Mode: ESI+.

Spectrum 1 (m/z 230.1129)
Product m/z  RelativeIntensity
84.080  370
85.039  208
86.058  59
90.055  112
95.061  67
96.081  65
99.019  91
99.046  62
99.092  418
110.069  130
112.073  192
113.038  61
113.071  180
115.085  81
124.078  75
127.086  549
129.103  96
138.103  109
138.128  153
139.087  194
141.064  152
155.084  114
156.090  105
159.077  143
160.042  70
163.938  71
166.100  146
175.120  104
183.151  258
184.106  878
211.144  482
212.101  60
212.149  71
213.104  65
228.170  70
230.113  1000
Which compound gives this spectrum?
Ion formula probably C9H16N3O4+. This scan alone may not settle the call. RT = 57 s

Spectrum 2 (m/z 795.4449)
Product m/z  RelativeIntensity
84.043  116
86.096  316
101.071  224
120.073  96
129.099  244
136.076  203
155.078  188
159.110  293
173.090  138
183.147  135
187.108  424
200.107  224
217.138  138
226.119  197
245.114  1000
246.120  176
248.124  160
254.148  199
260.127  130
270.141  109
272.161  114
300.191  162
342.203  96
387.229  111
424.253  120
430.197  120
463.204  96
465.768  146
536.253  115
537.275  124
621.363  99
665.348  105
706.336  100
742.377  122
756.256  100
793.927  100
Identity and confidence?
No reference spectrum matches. No confident formula. By mass alone: 101.071 C4H9N2O+, 86.096 C5H12N+, 84.043 C4H6NO+. Possible markers: 86.096 (leucine or isoleucine immonium). RT = 155 s

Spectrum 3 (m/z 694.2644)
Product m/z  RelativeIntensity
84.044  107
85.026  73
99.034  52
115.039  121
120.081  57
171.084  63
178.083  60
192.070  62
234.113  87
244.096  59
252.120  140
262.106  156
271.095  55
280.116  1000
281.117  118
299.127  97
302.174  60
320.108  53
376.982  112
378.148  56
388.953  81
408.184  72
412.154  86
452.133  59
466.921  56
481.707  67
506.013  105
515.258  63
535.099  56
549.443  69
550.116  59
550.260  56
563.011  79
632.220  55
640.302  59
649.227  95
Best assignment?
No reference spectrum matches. No confident formula. By mass alone: 120.081 C8H10N+, 115.039 C5H7O3+, 84.044 C4H6NO+. RT = 95 s

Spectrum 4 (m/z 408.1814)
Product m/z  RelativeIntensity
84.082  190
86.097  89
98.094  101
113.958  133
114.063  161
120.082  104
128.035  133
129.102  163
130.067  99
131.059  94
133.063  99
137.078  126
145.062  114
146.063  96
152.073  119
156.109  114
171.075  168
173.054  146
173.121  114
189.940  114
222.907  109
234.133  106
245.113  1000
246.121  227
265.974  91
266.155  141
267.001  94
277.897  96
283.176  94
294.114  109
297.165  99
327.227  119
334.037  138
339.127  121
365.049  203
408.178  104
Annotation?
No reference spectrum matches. No confident formula. By mass alone: 129.102 C6H13N2O+, 86.097 C5H12N+. RT = 124 s

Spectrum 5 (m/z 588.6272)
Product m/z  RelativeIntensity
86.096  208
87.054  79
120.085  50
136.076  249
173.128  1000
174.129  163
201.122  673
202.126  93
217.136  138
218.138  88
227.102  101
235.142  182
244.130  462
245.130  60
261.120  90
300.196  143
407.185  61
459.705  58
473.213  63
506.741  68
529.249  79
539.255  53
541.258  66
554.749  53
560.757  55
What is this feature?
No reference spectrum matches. No confident formula. By mass alone: 136.076 C8H10NO+, 86.096 C5H12N+. Possible markers: 136.076 (tyrosine immonium), 86.096 (leucine or isoleucine immonium). RT = 195 s

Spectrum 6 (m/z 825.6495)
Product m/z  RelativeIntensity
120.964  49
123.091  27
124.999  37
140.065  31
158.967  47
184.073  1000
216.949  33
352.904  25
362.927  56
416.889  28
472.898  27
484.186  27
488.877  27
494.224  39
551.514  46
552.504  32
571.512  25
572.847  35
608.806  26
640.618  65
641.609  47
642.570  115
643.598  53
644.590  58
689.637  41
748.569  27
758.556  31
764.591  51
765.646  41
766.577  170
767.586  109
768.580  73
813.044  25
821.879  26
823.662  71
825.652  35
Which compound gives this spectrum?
Ion formula probably C47H90N2O7P+. RT = 405 s.
Peak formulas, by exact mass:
m/z 825.652 precursor
m/z 767.586 C44H82NO7P+•
m/z 766.577 C44H81NO7P+
m/z 764.591 C45H83NO6P+
m/z 551.514 C34H67N2O3+
m/z 184.073 C5H15NO4P+

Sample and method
Organism or sample type: Cutibacterium acnes
Acquired on: maXis
Strain: Propionibacterium acnes HL043PA1
Extract: methanol
Material: bacterial culture
Method: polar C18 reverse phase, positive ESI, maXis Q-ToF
Medium: fecal culture medium with bile salts
Time: 72 h anaerobic incubation
Dataset: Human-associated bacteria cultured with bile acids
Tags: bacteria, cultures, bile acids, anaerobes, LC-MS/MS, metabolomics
